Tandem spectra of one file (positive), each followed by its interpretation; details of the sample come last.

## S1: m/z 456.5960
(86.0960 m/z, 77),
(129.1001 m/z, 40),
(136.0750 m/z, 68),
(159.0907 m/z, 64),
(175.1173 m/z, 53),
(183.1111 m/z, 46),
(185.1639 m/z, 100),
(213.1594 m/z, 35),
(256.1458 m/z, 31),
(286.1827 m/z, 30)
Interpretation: Low-mass fragments fit 86.0960 C5H12N+. Formula: undetermined. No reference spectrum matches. tR 3.9 min.

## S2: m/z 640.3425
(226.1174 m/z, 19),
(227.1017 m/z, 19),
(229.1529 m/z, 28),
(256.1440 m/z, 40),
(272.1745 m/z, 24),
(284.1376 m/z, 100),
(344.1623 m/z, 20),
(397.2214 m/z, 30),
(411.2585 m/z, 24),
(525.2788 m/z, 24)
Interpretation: Formula: undetermined. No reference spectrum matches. tR 3.9 min.

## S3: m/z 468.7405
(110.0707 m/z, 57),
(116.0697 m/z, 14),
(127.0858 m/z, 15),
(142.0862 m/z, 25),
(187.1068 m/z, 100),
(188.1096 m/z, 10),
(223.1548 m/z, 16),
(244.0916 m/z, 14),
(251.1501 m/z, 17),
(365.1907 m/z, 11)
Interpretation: Low-mass fragments fit 116.0697 C5H10NO2+. Formula: undetermined. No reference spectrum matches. tR 4.0 min.

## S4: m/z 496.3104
(70.0654 m/z, 7) = C4H8N+,
(127.0857 m/z, 33) = C6H11N2O+,
(155.0809 m/z, 59) = C7H11N2O2+,
(156.0831 m/z, 5),
(169.1327 m/z, 4),
(183.1492 m/z, 5) = C10H19N2O+,
(229.1535 m/z, 100) = C11H21N2O3+,
(230.1563 m/z, 14),
(240.1698 m/z, 5) = C12H22N3O2+,
(268.1642 m/z, 5) = C13H22N3O3+
Interpretation: Ion C24H42N5O6+, likely [M+H]+ of C24H41N5O6; structure open. Likely class: Polypeptides. tR 4.0 min.

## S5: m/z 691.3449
(173.1282 m/z, 12) = C8H17N2O2+,
(201.1225 m/z, 33) = C9H17N2O3+,
(202.1258 m/z, 4),
(213.1223 m/z, 100) = C10H17N2O3+,
(214.1254 m/z, 11),
(245.1268 m/z, 4),
(251.1193 m/z, 5),
(332.1624 m/z, 18),
(360.1902 m/z, 6),
(479.2298 m/z, 4)
Interpretation: Ion C33H51N6O8S+, likely [M+H]+ of C33H50N6O8S; structure open. Likely class: Polypeptides. tR 4.0 min.
Structure candidates for C33H50N6O8S [M+H]+, most likely first: CSCCC(NC(=O)C(NC(=O)C(N)C(C)O)C(C)C)C(=O)NC(Cc1ccccc1)C(=O)N1CCCC1C(=O)N1CCCC1C(=O)O (in silico) (0.15); other (0.85)

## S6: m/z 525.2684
(70.0654 m/z, 10) = C4H8N+,
(136.0750 m/z, 42) = C8H10NO+,
(137.0785 m/z, 4),
(215.1377 m/z, 5) = C10H19N2O3+,
(217.1323 m/z, 6) = C13H17N2O+,
(233.1273 m/z, 5) = C13H17N2O2+,
(235.1430 m/z, 14) = C13H19N2O2+,
(261.1224 m/z, 4) = C14H17N2O3+,
(263.1379 m/z, 100) = C14H19N2O3+,
(264.1413 m/z, 18)
Interpretation: Ion formula C28H37N4O6+; adduct and structure open. Likely class: Carboxylic acids and derivatives. A better scan would help confirm this. tR 4.0 min.

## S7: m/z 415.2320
(70.0654 m/z, 17) = C4H8N+,
(86.0962 m/z, 8) = C5H12N+,
(159.0911 m/z, 14) = C10H11N2+,
(183.1487 m/z, 100) = C10H19N2O+,
(184.1518 m/z, 11),
(188.0699 m/z, 47) = C11H10NO2+,
(189.0727 m/z, 6),
(205.0965 m/z, 33) = C11H13N2O2+,
(211.1432 m/z, 20) = C11H19N2O2+,
(318.1800 m/z, 21) = C17H24N3O3+ (loss of C5H7NO)
Interpretation: Tentatively CC(C)CC(NC(=O)C1CCCN1)C(=O)NC(Cc1c[nH]c2ccccc12)C(=O)O or a related isomer (C22H30N4O4, [M+H]+). Likely class: Carboxylic acids and derivatives. tR 4.0 min.
Structure candidates for C22H30N4O4 [M+H]+, most likely first: CC(C)CC(NC(=O)C1CCCN1)C(=O)NC(Cc1c[nH]c2ccccc12)C(=O)O (0.27); CCC(C)C(NC(=O)C1CCCN1)C(=O)NC(Cc1c[nH]c2ccccc12)C(=O)O (0.20); other (0.53)

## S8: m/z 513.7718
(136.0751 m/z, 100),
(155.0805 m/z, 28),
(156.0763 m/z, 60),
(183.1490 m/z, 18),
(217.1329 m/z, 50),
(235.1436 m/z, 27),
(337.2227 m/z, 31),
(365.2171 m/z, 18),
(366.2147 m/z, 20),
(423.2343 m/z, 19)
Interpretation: Formula: undetermined. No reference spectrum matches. tR 4.0 min.

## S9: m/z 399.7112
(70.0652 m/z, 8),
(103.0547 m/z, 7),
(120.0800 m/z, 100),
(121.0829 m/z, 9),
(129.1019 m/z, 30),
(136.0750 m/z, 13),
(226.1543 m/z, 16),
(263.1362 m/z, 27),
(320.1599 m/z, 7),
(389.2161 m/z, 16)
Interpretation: Low-mass fragments fit 103.0547 C8H7+, 70.0652 C4H8N+. Formula: undetermined. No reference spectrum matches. tR 4.0 min.

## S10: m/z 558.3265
(70.0657 m/z, 8) = C4H8N+,
(171.1491 m/z, 6) = C9H19N2O+,
(183.1494 m/z, 6) = C10H19N2O+,
(199.1416 m/z, 5),
(213.1229 m/z, 5) = C10H17N2O3+,
(217.1341 m/z, 5) = C13H17N2O+,
(263.1379 m/z, 79) = C14H19N2O3+,
(264.1411 m/z, 13),
(360.1904 m/z, 100) = C19H26N3O4+,
(361.1942 m/z, 22)
Interpretation: Likely CC(C)C(N)C(=O)NC(C(=O)N1CCCC1C(=O)N1CCCC1C(=O)NC(Cc1ccccc1)C(=O)O)C(C)C or a close isomer (C29H43N5O6, [M+H]+). Likely class: Polypeptides. tR 4.0 min.
Structure candidates for C29H43N5O6 [M+H]+, most likely first: CC(C)C(N)C(=O)NC(C(=O)N1CCCC1C(=O)N1CCCC1C(=O)NC(Cc1ccccc1)C(=O)O)C(C)C (0.77); other (0.23)

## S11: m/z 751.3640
(197.1278 m/z, 21) = C10H17N2O2+,
(233.1281 m/z, 25) = C13H17N2O2+,
(261.1225 m/z, 46) = C14H17N2O3+,
(263.1382 m/z, 72) = C14H19N2O3+,
(326.1701 m/z, 53) = C15H24N3O5+,
(360.1916 m/z, 27) = C19H26N3O4+,
(461.2384 m/z, 19),
(489.2329 m/z, 93) = C24H33N4O7+,
(490.2359 m/z, 26),
(751.3640 m/z, 100) = precursor
Interpretation: Likely CC(C)C(NC(=O)C1CCCN1C(=O)C(N)Cc1ccc(O)cc1)C(=O)NC(CCC(=O)O)C(=O)N1CCCC1C(=O)NC(Cc1ccccc1)C(=O)O or a close isomer (C38H50N6O10, [M+H]+). Likely class: Carboxylic acids and derivatives. tR 4.1 min.
Structure candidates for C38H50N6O10 [M+H]+, most likely first: CC(C)C(NC(=O)C1CCCN1C(=O)C(N)Cc1ccc(O)cc1)C(=O)NC(CCC(=O)O)C(=O)N1CCCC1C(=O)NC(Cc1ccccc1)C(=O)O (0.77); other (0.23)

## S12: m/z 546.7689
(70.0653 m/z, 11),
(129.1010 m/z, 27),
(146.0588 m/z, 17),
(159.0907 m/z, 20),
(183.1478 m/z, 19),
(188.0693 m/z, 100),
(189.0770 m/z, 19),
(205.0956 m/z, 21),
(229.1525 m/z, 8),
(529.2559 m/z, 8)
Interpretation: Low-mass fragments fit 70.0653 C4H8N+. Formula: undetermined. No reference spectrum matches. tR 4.1 min.

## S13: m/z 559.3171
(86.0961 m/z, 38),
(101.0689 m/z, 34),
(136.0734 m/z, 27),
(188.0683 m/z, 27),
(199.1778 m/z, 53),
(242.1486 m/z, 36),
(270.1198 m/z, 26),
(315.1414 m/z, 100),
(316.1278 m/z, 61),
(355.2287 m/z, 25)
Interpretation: Low-mass fragments fit 86.0961 C5H12N+. Formula: undetermined. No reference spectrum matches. tR 4.1 min.

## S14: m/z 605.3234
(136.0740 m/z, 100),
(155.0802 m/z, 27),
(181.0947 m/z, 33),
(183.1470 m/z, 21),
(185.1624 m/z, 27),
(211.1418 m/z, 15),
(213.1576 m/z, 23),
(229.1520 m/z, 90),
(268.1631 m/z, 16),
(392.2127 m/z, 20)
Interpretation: Formula: undetermined. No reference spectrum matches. tR 4.2 min.

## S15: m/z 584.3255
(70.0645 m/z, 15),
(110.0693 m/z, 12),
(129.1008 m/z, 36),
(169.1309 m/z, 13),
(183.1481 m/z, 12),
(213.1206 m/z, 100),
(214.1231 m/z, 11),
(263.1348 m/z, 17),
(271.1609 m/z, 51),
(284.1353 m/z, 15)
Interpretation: Low-mass fragments fit 70.0645 C4H8N+. Formula: undetermined. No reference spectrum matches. tR 4.2 min.

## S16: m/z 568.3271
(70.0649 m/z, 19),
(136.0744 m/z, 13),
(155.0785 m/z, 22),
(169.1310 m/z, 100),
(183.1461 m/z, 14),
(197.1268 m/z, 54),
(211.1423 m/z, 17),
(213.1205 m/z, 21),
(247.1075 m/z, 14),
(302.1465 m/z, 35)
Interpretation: Low-mass fragments fit 70.0649 C4H8N+. Formula: undetermined. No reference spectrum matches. tR 4.2 min.

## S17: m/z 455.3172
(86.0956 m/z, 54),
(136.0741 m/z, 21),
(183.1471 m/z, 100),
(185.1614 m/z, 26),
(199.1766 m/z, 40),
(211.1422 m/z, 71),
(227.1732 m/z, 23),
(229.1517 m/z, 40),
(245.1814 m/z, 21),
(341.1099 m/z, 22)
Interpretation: Low-mass fragments fit 86.0956 C5H12N+. Formula: undetermined. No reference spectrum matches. tR 4.2 min.

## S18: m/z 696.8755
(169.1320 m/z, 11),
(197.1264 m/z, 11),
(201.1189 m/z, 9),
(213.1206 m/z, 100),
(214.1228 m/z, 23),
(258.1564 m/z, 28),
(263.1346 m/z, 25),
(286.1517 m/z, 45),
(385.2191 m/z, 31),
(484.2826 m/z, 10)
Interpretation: Formula: undetermined. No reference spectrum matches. tR 4.2 min.

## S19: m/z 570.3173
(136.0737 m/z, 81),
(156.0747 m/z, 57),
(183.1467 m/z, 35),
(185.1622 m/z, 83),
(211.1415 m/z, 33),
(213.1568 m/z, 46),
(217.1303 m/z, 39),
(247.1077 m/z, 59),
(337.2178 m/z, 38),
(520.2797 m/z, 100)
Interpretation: Formula: undetermined. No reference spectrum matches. tR 4.3 min.

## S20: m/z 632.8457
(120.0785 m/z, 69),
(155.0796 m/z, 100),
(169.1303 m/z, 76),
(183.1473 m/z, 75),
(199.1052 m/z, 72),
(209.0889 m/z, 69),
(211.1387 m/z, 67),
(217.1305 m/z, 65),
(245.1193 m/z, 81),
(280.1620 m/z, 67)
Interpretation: Formula: undetermined. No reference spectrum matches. tR 4.3 min.

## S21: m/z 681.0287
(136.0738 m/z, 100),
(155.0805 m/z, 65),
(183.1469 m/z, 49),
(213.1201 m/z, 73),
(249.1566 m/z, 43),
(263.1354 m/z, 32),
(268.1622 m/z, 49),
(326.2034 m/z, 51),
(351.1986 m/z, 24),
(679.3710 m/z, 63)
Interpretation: Formula: undetermined. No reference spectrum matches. tR 4.3 min.

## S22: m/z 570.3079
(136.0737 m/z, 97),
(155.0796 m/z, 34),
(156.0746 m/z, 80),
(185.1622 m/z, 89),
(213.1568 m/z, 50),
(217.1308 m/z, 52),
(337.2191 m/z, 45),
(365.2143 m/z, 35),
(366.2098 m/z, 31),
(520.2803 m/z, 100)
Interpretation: Formula: undetermined. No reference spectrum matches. tR 4.3 min.

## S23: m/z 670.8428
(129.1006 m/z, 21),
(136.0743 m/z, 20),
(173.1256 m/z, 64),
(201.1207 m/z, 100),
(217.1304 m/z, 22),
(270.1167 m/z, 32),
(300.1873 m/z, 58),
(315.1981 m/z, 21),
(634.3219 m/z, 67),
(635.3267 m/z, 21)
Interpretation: Formula: undetermined. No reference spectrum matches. tR 4.3 min.

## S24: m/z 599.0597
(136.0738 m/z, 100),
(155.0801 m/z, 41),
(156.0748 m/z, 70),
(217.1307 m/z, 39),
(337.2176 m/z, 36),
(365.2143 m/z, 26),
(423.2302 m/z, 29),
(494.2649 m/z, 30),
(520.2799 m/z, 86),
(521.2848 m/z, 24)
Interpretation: Formula: undetermined. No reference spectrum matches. tR 4.3 min.

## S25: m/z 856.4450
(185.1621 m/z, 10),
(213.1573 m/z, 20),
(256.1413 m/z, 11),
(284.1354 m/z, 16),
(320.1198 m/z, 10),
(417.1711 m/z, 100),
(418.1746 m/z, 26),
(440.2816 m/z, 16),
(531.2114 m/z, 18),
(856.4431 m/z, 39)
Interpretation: Best ion formula, uncertain: C43H67O17+. What was isolated is the M+1 isotope of that ion. tR 4.3 min.

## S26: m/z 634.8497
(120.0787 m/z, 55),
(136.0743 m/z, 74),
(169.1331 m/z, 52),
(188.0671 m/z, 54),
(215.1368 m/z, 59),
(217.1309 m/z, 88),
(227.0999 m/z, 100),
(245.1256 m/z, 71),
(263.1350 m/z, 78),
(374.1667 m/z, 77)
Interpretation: Formula: undetermined. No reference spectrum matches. tR 4.3 min.

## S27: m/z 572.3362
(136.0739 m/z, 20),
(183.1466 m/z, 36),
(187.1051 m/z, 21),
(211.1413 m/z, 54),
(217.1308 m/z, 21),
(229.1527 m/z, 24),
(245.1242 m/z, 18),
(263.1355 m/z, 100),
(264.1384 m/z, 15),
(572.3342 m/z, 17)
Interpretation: Formula: undetermined. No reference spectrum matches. tR 4.4 min.

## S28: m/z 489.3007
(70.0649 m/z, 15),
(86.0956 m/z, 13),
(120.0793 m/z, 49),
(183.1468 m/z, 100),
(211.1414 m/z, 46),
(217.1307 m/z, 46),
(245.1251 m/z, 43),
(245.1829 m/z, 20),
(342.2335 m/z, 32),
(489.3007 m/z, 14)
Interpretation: Low-mass fragments fit 86.0956 C5H12N+, 70.0649 C4H8N+. Formula: undetermined. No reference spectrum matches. tR 4.4 min.

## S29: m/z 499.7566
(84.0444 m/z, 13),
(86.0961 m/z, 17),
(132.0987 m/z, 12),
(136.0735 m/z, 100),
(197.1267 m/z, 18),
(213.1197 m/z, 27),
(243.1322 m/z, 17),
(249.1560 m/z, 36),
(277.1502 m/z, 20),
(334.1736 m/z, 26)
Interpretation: Low-mass fragments fit 86.0961 C5H12N+, 84.0444 C4H6NO+. Formula: undetermined. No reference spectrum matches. tR 4.4 min.

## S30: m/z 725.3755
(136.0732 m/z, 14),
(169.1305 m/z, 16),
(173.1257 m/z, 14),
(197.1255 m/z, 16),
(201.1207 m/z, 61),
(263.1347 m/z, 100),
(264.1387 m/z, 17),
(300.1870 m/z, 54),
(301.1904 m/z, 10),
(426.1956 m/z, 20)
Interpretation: Formula: undetermined. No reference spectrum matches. tR 4.5 min.

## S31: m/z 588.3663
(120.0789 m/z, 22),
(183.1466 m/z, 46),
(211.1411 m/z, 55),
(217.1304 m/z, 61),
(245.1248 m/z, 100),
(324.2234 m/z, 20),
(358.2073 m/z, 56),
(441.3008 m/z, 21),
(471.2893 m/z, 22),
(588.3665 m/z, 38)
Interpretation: Formula: undetermined. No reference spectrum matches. tR 4.6 min.

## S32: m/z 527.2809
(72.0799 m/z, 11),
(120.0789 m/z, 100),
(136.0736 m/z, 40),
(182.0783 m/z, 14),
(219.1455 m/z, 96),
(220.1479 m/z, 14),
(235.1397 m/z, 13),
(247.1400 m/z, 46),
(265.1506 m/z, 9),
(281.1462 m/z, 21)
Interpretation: Low-mass fragments fit 72.0799 C4H10N+. Formula: undetermined. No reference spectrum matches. tR 4.6 min.

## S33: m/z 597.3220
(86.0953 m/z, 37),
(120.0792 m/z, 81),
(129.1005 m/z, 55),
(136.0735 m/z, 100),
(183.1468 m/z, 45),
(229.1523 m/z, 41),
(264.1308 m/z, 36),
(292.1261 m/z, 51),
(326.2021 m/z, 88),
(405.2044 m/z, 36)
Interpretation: Low-mass fragments fit 86.0953 C5H12N+. Formula: undetermined. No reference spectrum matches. tR 4.6 min.

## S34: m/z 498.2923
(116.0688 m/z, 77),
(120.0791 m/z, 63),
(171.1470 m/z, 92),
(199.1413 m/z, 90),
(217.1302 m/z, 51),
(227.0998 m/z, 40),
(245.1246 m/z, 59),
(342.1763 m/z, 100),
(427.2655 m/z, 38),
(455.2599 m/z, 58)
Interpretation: Formula: undetermined. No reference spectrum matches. tR 4.6 min.

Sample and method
Source given for the study: food metagenome
Acquired on: maXis
Material: food
Method: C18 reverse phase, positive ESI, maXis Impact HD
Extract: ethanol-water
Dataset: GFOP - Food - Plate1-26;28
